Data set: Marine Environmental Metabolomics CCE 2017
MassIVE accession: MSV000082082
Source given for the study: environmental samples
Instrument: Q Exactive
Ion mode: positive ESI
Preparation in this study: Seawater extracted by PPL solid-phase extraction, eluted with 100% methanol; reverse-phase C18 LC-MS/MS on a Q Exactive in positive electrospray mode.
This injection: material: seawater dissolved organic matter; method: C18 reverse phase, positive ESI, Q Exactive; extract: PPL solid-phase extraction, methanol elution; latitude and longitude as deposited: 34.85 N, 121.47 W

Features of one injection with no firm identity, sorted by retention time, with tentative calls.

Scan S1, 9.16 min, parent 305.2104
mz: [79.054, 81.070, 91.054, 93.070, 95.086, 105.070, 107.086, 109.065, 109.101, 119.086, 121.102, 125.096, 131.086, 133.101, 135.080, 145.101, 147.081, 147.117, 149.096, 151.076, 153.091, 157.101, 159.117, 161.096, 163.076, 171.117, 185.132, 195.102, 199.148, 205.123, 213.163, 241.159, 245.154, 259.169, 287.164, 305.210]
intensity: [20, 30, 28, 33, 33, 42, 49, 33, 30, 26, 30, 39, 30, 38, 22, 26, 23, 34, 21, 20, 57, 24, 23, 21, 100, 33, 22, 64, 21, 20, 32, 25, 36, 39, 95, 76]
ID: Small ions: 171.117 C13H15+, 151.076 C9H11O2+, 149.096 C10H13O+, 147.117 C11H15+, 131.086 C10H11+, 125.096 C8H13O+, 121.102 C9H13+, 119.086 C9H11+, 109.101 C8H13+, 109.065 C7H9O+, 107.086 C8H11+, 105.070 C8H9+, 95.086 C7H11+, 93.070 C7H9+, 91.054 C7H7+, 81.070 C6H9+, 79.054 C6H7+. Possible markers: 91.054 (benzyl or tropylium).

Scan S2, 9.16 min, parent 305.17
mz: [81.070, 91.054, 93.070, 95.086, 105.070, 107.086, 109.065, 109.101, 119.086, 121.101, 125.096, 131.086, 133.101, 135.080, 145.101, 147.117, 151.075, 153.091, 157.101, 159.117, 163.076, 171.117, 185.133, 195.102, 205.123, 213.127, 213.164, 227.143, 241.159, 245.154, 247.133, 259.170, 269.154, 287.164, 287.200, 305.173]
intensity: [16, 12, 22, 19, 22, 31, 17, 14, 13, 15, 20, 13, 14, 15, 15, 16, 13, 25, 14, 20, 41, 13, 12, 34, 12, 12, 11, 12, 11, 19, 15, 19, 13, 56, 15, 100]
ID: Small ions: 171.117 C13H15+, 147.117 C11H15+, 135.080 C9H11O+, 131.086 C10H11+, 125.096 C8H13O+, 121.101 C9H13+, 119.086 C9H11+, 109.101 C8H13+, 109.065 C7H9O+, 107.086 C8H11+, 105.070 C8H9+, 95.086 C7H11+, 93.070 C7H9+, 91.054 C7H7+, 81.070 C6H9+. Possible markers: 91.054 (benzyl or tropylium).

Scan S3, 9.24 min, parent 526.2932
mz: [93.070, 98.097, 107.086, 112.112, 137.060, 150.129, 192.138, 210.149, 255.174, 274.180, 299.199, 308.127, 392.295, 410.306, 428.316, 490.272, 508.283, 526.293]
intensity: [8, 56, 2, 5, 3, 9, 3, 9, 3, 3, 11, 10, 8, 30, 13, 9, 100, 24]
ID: Small ions: 98.097 C6H12N+, 93.070 C7H9+.

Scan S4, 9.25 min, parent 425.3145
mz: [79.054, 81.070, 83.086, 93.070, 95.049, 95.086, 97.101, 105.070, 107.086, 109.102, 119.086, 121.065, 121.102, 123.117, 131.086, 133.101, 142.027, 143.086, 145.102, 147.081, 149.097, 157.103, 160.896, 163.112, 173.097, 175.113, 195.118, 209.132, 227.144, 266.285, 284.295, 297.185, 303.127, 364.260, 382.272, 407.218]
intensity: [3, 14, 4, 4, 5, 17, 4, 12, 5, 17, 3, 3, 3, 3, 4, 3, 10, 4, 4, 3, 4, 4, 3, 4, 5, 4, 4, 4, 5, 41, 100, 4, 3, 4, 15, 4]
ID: Small ions: 109.102 C8H13+, 107.086 C8H11+, 105.070 C8H9+, 95.086 C7H11+, 81.070 C6H9+.

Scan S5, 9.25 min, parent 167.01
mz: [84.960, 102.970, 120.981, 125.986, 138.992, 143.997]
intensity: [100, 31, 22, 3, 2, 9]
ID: Likely calcium adduct ion: CaC3H8N2O2Na+. Estimated probability 0.86.

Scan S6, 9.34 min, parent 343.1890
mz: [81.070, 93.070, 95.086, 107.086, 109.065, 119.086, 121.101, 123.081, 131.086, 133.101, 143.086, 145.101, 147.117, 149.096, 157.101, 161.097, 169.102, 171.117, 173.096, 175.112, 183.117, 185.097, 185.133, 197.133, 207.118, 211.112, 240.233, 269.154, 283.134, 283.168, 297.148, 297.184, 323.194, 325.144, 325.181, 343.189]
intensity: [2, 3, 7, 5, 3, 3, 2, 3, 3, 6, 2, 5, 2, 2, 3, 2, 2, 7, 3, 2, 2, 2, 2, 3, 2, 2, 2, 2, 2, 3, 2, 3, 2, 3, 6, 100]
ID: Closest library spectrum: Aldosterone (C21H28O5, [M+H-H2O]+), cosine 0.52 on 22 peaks; too weak to name it. Small ions: 171.117 C13H15+, 149.096 C10H13O+, 147.117 C11H15+, 131.086 C10H11+, 123.081 C8H11O+, 121.101 C9H13+, 119.086 C9H11+, 109.065 C7H9O+, 107.086 C8H11+, 95.086 C7H11+, 93.070 C7H9+, 81.070 C6H9+.

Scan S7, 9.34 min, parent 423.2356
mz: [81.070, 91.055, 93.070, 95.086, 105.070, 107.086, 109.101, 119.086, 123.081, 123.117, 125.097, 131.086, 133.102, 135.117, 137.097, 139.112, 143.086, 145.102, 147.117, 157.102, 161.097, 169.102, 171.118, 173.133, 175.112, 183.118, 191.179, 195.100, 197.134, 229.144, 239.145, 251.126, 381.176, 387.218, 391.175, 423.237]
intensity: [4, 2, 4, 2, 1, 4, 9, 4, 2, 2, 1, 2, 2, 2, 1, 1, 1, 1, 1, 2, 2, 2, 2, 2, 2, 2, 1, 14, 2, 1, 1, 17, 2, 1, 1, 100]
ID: Small ions: 173.133 C13H17+, 171.118 C13H15+, 169.102 C13H13+, 147.117 C11H15+, 139.112 C9H15O+, 137.097 C9H13O+, 135.117 C10H15+, 131.086 C10H11+, 125.097 C8H13O+, 123.117 C9H15+, 123.081 C8H11O+, 119.086 C9H11+, 109.101 C8H13+, 107.086 C8H11+, 105.070 C8H9+, 95.086 C7H11+, 93.070 C7H9+, 91.055 C7H7+, 81.070 C6H9+.

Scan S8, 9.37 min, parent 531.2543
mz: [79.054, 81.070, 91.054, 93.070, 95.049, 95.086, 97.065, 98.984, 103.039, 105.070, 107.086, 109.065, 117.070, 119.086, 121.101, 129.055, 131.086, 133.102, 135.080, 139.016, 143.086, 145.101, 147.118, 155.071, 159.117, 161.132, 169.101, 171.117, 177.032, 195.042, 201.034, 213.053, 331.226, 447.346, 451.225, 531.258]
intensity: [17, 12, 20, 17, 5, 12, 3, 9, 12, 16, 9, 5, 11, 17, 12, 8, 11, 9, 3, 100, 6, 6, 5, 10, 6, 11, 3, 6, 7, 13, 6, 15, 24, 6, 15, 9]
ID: Small ions: 171.117 C13H15+, 161.132 C12H17+, 143.086 C11H11+, 131.086 C10H11+, 129.055 C6H9O3+, 121.101 C9H13+, 119.086 C9H11+, 117.070 C9H9+, 109.065 C7H9O+, 107.086 C8H11+, 105.070 C8H9+, 103.039 C4H7O3+, 95.086 C7H11+, 95.049 C6H7O+, 93.070 C7H9+, 91.054 C7H7+, 81.070 C6H9+, 79.054 C6H7+. Possible markers: 91.054 (benzyl or tropylium).
